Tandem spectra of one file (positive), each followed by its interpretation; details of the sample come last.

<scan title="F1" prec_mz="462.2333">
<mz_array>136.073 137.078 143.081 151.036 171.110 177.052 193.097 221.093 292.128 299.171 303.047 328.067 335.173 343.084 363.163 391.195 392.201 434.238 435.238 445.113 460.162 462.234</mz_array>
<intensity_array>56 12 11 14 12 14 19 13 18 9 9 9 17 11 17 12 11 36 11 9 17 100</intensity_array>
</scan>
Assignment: C22H32N5O6+; most likely C22H31N5O6 as [M+H]+. No structure assigned. A better scan would help confirm this. Confidence 0.93. RT 156 s.
Fragment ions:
- 462.234 C22H32N5O6+ (precursor)
- 434.238 C21H32N5O5+ (loss of CO)
- 391.195 C19H27N4O5+ (loss of C3H5NO)
- 363.163 C17H23N4O5+ (loss of C5H9NO)
- 335.173 C21H23N2O2+
- 292.128 C14H18N3O4+
- 193.097 C10H13N2O2+
- 143.081 C6H11N2O2+

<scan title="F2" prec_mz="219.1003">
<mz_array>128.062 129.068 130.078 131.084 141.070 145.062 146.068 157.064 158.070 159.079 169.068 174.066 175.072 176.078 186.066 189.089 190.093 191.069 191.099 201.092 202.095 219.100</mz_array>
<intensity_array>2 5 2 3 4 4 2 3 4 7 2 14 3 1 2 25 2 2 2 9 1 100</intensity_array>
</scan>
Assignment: C13H15O3+; most likely C13H14O3 as [M+H]+. No structure assigned. Confidence 0.81. RT 154 s.
Fragment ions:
- 219.100 C13H15O3+ (precursor)
- 191.069 C11H11O3+ (loss of C2H4)
- 189.089 C12H13O2+ (loss of CH2O)
- 159.079 C11H11O+ (loss of C2H4O2)
- 157.064 C11H9O+ (loss of C2H6O2)
- 141.070 C11H9+ (loss of C2H6O3)
- 131.084 C10H11+ (loss of C3H4O3)
- 129.068 C10H9+ (loss of C3H6O3)

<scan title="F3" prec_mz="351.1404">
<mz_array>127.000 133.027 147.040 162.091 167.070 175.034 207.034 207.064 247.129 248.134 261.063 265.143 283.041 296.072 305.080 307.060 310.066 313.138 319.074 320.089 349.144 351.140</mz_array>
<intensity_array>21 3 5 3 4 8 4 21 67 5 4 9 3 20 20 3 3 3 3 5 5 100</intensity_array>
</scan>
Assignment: C16H24NaO7+; most likely C16H24O7 as [M+Na]+. No structure assigned. A better scan would help confirm this. Confidence 0.90. RT 159 s.
Fragment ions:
- 351.140 C16H24NaO7+ (precursor)
- 265.143 C15H21O4+ (loss of CH3NaO3)
- 207.064 C11H11O4+
- 175.034 C8H8NaO3+
- 167.070 C9H11O3+
- 147.040 C7H8NaO2+
- 127.000 C3H4NaO4+

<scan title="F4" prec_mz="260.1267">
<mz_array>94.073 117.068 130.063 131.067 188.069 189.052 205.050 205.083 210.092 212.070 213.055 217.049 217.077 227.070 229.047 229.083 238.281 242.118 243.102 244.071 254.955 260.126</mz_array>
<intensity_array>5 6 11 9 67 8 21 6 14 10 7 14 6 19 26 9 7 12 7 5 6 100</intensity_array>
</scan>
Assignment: C15H18NO3+; most likely C15H17NO3 as [M+H]+. No structure assigned. RT 151 s.

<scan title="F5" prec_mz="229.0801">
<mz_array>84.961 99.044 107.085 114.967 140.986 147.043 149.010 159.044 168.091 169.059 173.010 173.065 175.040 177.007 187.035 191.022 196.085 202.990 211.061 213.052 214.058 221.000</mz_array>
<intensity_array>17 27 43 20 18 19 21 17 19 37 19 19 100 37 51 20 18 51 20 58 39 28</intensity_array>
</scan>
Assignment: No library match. Formula: undetermined. Mass differences fit C2H4O2 to 169.059. Fragments with one fitting formula: 99.044 C5H7O2+. RT 156 s.

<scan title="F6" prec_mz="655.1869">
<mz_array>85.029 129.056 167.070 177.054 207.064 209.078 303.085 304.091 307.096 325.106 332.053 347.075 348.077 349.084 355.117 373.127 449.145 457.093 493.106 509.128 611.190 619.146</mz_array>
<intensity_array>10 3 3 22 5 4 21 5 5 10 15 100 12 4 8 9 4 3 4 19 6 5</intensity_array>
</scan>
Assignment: Composition C29H35O17+; not identified further. A better scan would help confirm this. Confidence 0.97. RT 165 s.
Fragment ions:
- 611.190 C28H35O15+ (loss of CO2)
- 509.128 C23H25O13+
- 373.127 C20H21O7+
- 355.117 C20H19O6+
- 349.084 C24H13O3+
- 347.075 C17H15O8+
- 325.106 C19H17O5+
- 307.096 C19H15O4+
- 303.085 C16H15O6+
- 207.064 C11H11O4+
- 177.054 C10H9O3+
- 85.029 C4H5O2+

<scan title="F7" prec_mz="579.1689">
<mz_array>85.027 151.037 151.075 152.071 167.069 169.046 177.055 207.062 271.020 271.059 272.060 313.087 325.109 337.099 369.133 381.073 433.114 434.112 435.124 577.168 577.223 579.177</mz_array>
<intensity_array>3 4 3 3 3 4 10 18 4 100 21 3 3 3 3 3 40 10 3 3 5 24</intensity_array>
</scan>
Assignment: Tentatively Isorhoifolin, CC1OC(OCC2OC(Oc3cc(O)c4c(=O)cc(-c5ccc(O)cc5)oc4c3)C(O)C(O)C2O)C(O)C(O)C1O or a related isomer (C27H30O14, [M+H]+). Confidence 0.64. RT 162 s.
Fragment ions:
- 271.059 C15H11O5+
- 207.062 C11H11O4+
- 151.037 C8H7O3+
Chance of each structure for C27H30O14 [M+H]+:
- Isorhoifolin, CC1OC(OCC2OC(Oc3cc(O)c4c(=O)cc(-c5ccc(O)cc5)oc4c3)C(O)C(O)C2O)C(O)C(O)C1O (64%)
- something else (36%)

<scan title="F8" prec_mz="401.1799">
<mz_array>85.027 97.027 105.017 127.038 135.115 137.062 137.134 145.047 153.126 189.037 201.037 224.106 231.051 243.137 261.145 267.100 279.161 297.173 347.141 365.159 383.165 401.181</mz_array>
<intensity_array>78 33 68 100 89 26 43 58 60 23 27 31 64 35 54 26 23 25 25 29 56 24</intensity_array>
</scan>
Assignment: C19H29O9+; most likely C19H28O9 as [M+H]+. No structure assigned. A better scan would help confirm this. Confidence 0.84. RT 156 s.
Fragment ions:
- 401.181 C19H29O9+ (precursor)
- 383.165 C19H27O8+ (loss of H2O)
- 365.159 C19H25O7+ (loss of 2 H2O)
- 267.100 C17H15O3+
- 261.145 C16H21O3+
- 243.137 C16H19O2+
- 201.037 C8H9O6+
- 189.037 C7H9O6+
- 153.126 C10H17O+
- 145.047 C6H9O4+
- 135.115 C10H15+
- 127.038 C6H7O3+
- 105.017 C3H5O4+
- 97.027 C5H5O2+
- 85.027 C4H5O2+

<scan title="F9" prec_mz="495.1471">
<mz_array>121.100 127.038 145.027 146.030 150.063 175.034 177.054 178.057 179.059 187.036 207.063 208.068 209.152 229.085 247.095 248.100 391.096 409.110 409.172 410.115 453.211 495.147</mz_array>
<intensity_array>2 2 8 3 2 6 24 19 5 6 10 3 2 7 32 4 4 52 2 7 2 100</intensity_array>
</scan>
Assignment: [M+Na]+ of C21H28O12; probably COc1cc(C=CC(=O)OCC2OC(OC(C)(C)C(=O)O)C(O)C(O)C2O)cc(OC)c1O or a near isomer. Confidence 0.71. RT 169 s.
Fragment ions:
- 495.147 C21H28NaO12+ (precursor)
- 391.096 C17H20NaO9+
- 247.095 C14H15O4+
- 229.085 C14H13O3+
- 187.036 C9H8NaO3+
- 177.054 C10H9O3+
- 175.034 C8H8NaO3+
- 145.027 C9H5O2+
- 127.038 C6H7O3+
Chance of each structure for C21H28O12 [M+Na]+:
- COc1cc(C=CC(=O)OCC2OC(OC(C)(C)C(=O)O)C(O)C(O)C2O)cc(OC)c1O (71%)
- something else (29%)

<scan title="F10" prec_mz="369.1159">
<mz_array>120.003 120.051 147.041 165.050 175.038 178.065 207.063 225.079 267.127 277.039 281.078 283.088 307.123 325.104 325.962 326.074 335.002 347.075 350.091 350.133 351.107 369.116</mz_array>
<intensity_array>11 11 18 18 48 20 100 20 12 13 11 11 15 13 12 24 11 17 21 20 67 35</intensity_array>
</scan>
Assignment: Composition C17H21O9+; not identified further. A better scan would help confirm this. Much of the strong signal is not assigned to this ion. RT 154 s.

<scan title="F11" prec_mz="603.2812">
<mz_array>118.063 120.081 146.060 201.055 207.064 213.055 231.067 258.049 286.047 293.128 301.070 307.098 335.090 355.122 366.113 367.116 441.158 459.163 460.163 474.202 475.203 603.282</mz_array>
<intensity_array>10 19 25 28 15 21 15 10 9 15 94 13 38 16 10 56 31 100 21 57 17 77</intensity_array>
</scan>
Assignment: C33H39N4O7+; most likely C33H38N4O7 as [M+H]+. No structure assigned. A better scan would help confirm this. Confidence 0.72. RT 165 s.
Fragment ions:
- 603.282 C33H39N4O7+ (precursor)
- 459.163 C25H23N4O5+
- 441.158 C30H21N2O2+
- 366.113 C24H16NO3+
- 355.122 C14H19N4O7+
- 335.090 C20H15O5+
- 293.128 C18H17N2O2+
- 258.049 C12H8N3O4+
- 146.060 C9H8NO+
- 120.081 C8H10N+

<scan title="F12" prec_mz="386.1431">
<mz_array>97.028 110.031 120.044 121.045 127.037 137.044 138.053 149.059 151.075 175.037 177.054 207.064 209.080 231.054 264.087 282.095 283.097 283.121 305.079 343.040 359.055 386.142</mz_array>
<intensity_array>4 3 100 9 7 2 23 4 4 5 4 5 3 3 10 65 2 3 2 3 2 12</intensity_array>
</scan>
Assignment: C17H24NO9+; most likely C17H23NO9 as [M+H]+. No structure assigned. Confidence 0.84. RT 165 s.
Fragment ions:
- 386.142 C17H24NO9+ (precursor)
- 282.095 C13H16NO6+
- 264.087 C13H14NO5+
- 207.064 C11H11O4+
- 177.054 C10H9O3+
- 175.037 C10H7O3+
- 138.053 C7H8NO2+
- 127.037 C6H7O3+
- 120.044 C7H6NO+

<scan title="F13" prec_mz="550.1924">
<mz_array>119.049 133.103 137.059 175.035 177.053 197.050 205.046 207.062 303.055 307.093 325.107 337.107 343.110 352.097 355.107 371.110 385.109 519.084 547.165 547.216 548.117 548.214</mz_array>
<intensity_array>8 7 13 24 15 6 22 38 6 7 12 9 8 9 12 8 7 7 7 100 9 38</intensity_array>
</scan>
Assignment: Best ion formula, uncertain: C26H32NO12+. A better scan would help confirm this. Much of the strong signal is not assigned to this ion. RT 149 s.

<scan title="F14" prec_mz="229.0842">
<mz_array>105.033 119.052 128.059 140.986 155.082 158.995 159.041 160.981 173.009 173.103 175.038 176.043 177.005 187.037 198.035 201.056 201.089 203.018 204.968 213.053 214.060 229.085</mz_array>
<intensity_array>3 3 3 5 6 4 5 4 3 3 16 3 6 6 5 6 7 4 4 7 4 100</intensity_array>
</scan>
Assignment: Composition C14H13O3+; not identified further. RT 151 s.

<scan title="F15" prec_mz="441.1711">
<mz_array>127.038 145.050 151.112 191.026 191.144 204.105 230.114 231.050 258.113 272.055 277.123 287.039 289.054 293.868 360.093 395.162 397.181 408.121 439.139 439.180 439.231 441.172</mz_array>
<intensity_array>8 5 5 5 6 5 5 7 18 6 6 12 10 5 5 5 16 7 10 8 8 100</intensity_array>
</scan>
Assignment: Best ion formula, uncertain: C19H30NaO10+. A better scan would help confirm this. RT 157 s.

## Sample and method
Species: Citrus sinensis
Instrument: maXis 4G
Preparation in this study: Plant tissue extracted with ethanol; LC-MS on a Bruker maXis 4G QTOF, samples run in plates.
Strain: Temple
Genotype: rootstock: Cleopatra Mandarin
Material: Budwood
Hlb disease rating: 3.5
Study: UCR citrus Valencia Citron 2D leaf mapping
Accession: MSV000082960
